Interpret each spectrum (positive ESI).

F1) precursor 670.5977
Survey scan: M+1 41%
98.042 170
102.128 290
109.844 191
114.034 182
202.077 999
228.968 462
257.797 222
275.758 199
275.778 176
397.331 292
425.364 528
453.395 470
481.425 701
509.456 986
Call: The ion is C40H80NO6+. tR 10.0 min. Energy setting: 23.

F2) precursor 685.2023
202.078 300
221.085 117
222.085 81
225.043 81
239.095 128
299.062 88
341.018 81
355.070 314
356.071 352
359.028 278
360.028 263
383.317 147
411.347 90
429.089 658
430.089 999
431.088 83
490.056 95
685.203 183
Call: Likely siloxane background ion. The spectrum may be mixed. tR 9.9 min. Energy setting: 23.

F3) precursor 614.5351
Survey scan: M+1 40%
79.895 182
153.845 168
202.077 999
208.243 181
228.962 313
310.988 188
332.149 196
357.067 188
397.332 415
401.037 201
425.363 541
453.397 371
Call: The ion is C36H72NO6+. A better scan would help confirm this. tR 10.0 min. Energy setting: 23.

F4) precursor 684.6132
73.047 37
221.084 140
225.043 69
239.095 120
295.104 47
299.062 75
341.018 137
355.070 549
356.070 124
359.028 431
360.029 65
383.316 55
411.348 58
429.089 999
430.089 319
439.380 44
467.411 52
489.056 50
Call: Likely siloxane background ion. The spectrum may be mixed. tR 9.9 min. Energy setting: 23.

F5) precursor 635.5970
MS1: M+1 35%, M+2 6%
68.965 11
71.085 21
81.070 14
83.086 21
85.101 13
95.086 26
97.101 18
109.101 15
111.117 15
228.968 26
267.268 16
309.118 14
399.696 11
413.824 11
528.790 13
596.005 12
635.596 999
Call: Ion formula probably C41H79O4+. tR 9.9 min. Energy setting: 23.
Assigned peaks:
- 635.596 C41H79O4+ (precursor)
- 267.268 C18H35O+
- 111.117 C8H15+
- 109.101 C8H13+
- 97.101 C7H13+
- 95.086 C7H11+
- 85.101 C6H13+
- 83.086 C6H11+
- 81.070 C6H9+
- 71.085 C5H11+

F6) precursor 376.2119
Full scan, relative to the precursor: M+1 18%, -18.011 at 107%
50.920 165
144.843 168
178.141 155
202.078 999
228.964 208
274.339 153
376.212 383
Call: [M+NH4]+ of C21H26O5; a weak lead is Bisphenol A (2,3-dihydroxypropyl) glycidyl ether, CC(C)(c1ccc(OCC(O)CO)cc1)c1ccc(OCC2CO2)cc1 or something close to it. A better scan would help confirm this. tR 9.9 min. Energy setting: 23.
Assigned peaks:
- 376.212 C21H30NO5+ (precursor)
- 202.078 C16H10+•
Structure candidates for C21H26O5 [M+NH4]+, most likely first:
- Bisphenol A (2,3-dihydroxypropyl) glycidyl ether, CC(C)(c1ccc(OCC(O)CO)cc1)c1ccc(OCC2CO2)cc1 0.31
- none of these 0.69

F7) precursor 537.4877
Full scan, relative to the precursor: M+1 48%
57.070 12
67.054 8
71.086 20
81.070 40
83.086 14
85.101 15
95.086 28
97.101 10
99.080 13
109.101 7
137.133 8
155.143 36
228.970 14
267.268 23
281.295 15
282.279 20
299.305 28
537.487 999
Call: Ion formula probably C34H65O4+. tR 9.9 min. Energy setting: 23.
Assigned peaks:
- 537.487 C34H65O4+ (precursor)
- 267.268 C18H35O+
- 155.143 C10H19O+
- 137.133 C10H17+
- 109.101 C8H13+
- 99.080 C6H11O+
- 97.101 C7H13+
- 95.086 C7H11+
- 85.101 C6H13+
- 83.086 C6H11+
- 81.070 C6H9+
- 71.086 C5H11+
- 67.054 C5H7+
- 57.070 C4H9+

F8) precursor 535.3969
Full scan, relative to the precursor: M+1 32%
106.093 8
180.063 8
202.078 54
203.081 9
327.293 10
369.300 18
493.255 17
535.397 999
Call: Ion formula probably C30H56NaO6+. A better scan would help confirm this. tR 9.9 min. Energy setting: 23.

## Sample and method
Sample origin: Homo sapiens
Instrument: Thermo Orbitrap Exploris 240
Preparation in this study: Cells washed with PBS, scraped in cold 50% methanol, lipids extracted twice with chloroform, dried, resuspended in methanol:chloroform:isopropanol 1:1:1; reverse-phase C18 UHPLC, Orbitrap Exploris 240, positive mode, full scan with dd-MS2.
Treatment: HCMV infection (TB40/E-GFP)
Strain: HFF-hTERT fibroblasts
Material: cultured fibroblast cells
Time: 72 hours post infection
Sample: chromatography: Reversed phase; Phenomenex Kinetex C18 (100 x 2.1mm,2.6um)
Project: Measuring PC synthesis via Land Cycle in HCMV infected fibroblasts using labeled LPC(17:0).
